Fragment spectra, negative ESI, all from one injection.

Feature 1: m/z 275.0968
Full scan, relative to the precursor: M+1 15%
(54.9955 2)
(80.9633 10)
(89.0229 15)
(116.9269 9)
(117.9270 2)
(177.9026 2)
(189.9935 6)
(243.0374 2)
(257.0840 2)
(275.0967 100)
Neutral losses: H2O to 257.0840. By mass alone: 89.0229 C3H5O3-. Possible markers: 89.0229 (lactate). Retention time: 9.7 min. Collision energy 30.

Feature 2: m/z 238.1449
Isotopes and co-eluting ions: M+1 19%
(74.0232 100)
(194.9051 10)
By mass alone: 74.0232 C2H4NO2-. Possible markers: 74.0232 (glycinate). Tentative formulas, best first: C13H20NO3- 0.67. The first would be C13H21NO3 as [M-H]-. Retention time: 9.8 min. Collision energy 30.

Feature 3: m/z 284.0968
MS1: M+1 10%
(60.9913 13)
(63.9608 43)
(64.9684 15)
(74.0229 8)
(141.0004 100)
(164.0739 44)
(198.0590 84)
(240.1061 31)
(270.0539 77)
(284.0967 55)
Neutral losses: CO2 to 240.1061. By mass alone: 74.0229 C2H4NO2-. Retention time: 9.9 min. Collision energy 30.

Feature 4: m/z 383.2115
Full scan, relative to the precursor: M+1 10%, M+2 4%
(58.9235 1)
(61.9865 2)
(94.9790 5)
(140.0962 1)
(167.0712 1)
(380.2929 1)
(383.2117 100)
Tentative formulas, best first: C18H31N4O3S- 0.10. Retention time: 9.9 min. Collision energy 30.

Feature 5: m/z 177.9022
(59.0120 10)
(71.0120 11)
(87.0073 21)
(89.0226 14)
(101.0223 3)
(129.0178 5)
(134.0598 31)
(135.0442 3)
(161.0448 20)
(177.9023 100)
Unassigned. The spectrum may be mixed. Retention time: 10.0 min. Collision energy 30.

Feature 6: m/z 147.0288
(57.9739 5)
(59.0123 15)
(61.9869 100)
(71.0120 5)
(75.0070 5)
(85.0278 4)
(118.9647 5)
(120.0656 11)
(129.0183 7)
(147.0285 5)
Best ion formula, uncertain: C5H7O5-. Another ion of the same compound would help confirm this. Some main peaks are unassigned, so the spectrum may be mixed. The spectrum may be mixed. Retention time: 10.1 min. Collision energy 30.

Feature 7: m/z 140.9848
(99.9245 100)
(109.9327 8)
Reads as inorganic or metal-containing ion. (p = 0.80) The spectrum may be mixed. Retention time: 10.1 min. Collision energy 30.

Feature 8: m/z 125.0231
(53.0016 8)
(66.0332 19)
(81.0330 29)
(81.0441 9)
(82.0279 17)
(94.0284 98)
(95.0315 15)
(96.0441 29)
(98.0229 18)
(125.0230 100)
Likely formula C6H6O3 ([M-H]-, ion C6H5O3-). The spectrum may be mixed. Retention time: 10.2 min. Collision energy 30.

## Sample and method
Organism: Mus musculus
Acquired on: Thermo Q Exactive Orbitrap
Treatment: sham surgery
Strain: C57BL/6
Time: day 21 after surgery
Method: negative mode
Material: kidney
This injection: chromatography: Reversed phase; ACQUITY UPLC® HSS T3 column
Dataset: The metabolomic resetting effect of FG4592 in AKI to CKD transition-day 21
